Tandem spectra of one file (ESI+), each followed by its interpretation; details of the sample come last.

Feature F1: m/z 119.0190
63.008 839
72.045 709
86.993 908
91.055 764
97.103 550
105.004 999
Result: Reads as magnesium adduct ion (MgC2H7O4+). This scan alone may not settle the call. Confidence 0.73. Eluted at 793 s. CE 35.

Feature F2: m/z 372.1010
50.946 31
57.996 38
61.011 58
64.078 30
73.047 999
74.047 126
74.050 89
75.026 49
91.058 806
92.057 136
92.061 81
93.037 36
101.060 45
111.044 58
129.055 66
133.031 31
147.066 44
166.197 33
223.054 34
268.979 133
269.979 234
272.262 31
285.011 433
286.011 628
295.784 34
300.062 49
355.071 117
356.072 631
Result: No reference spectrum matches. No formula scored well. Low-mass fragments fit 129.055 C6H9O3+, 111.044 C6H7O2+. Eluted at 796 s. CE 35.

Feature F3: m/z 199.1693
50.027 22
55.055 174 C4H7+
57.070 51 C4H9+
67.055 28
69.070 999 C5H9+
71.049 39
71.086 20
74.097 127
81.070 32
83.086 57 C6H11+
90.981 22
104.949 34
111.117 320 C8H15+ (loss of C4H8O2)
156.975 38
168.975 93
174.985 81
184.970 101
Result: C12H23O2+; most likely C12H22O2 as [M+H]+. No structure assigned. Confidence 0.86. Eluted at 798 s. CE 35.

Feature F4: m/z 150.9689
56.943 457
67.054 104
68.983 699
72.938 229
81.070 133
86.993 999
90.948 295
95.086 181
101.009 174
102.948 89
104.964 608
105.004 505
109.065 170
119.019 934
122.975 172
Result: Reads as iron adduct ion (FeC2H7O4+). Confidence 0.97. Eluted at 793 s. CE 35.

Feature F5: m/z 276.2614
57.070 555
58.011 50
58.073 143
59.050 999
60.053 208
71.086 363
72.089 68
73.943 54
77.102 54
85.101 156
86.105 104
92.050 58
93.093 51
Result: C16H35O3+; most likely C16H34O3 as [M+H]+. No structure assigned. What was isolated is the M+1 isotope of that ion. Confidence 0.92. Eluted at 796 s. CE 35.

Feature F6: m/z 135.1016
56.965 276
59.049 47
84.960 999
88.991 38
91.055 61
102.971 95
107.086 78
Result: Best ion formula, uncertain: C6H15O3+. Much of the strong signal is not assigned to this ion. The spectrum may be mixed. Eluted at 796 s. CE 35.

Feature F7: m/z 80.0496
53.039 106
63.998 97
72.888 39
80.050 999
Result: Ion formula C5H6N+; adduct and structure open. Eluted at 794 s. CE 35.

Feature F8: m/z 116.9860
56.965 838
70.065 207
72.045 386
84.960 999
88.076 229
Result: Reads as inorganic or metal-containing ion. This scan alone may not settle the call. Confidence 0.78. Eluted at 798 s. CE 35.

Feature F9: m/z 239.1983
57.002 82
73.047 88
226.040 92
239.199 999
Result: Reads as siloxane background ion. This scan alone may not settle the call. Confidence 0.93. Eluted at 797 s. CE 35.

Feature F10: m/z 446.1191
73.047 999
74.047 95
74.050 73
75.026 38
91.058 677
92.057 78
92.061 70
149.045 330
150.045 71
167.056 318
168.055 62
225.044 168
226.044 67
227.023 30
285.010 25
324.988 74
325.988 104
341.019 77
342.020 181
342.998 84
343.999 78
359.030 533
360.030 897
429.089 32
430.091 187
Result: Reads as siloxane background ion. Confidence 0.95. Eluted at 794 s. CE 35.

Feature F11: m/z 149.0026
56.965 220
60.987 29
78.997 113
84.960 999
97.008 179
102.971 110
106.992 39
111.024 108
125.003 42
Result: Reads as calcium adduct ion (CaC5H5N2O+). Confidence 0.70. Eluted at 798 s. CE 35.

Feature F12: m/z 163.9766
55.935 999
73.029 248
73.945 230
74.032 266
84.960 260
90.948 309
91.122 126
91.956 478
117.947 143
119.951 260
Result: Reads as inorganic or metal-containing ion. Confidence 0.80. Eluted at 796 s. CE 35.

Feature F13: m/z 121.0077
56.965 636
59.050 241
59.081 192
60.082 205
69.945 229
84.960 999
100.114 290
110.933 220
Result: Reads as inorganic or metal-containing ion. Confidence 0.80. The spectrum may be mixed. Eluted at 797 s. CE 35.

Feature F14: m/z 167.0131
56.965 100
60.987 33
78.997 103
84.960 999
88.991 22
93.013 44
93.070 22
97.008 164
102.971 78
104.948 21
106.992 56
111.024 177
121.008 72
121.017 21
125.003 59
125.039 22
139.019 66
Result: Reads as calcium adduct ion (CaC5H7N2O2+). Confidence 0.70. Eluted at 793 s. CE 35.

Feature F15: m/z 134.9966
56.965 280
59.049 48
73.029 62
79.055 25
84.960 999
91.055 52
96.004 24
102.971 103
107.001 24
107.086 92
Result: Reads as calcium adduct ion (CaC2H7O4+). Confidence 0.78. The spectrum may be mixed. Eluted at 793 s. CE 35.

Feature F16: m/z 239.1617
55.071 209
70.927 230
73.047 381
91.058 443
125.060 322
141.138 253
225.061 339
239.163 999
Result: Reads as siloxane background ion. This scan alone may not settle the call. Confidence 0.93. The spectrum may be mixed. Eluted at 795 s. CE 35.

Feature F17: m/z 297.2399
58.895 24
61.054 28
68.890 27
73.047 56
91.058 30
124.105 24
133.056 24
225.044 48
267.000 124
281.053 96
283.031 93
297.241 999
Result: Ion formula C16H34NaO3+; adduct and structure open. Another ion of the same compound would help confirm this. Eluted at 794 s. CE 35.

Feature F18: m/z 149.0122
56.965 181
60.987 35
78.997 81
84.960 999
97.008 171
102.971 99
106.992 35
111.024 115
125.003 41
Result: Reads as calcium adduct ion (CaC3H9O4+). Confidence 0.54. The spectrum may be mixed. Eluted at 795 s. CE 35.

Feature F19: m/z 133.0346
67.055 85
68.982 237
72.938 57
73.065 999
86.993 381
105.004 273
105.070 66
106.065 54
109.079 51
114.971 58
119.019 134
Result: Reads as magnesium adduct ion (MgC3H9O4+). Confidence 0.97. The spectrum may be mixed. Eluted at 796 s. CE 35.

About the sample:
Organism or sample type: Vibrio cholerae
Instrument: Thermo Fusion Orbitrap
Run details: material: bacterial cells; strain: N16961 background; method: rp pos; factor: mutanat; sample source: Bacterial origin
Study: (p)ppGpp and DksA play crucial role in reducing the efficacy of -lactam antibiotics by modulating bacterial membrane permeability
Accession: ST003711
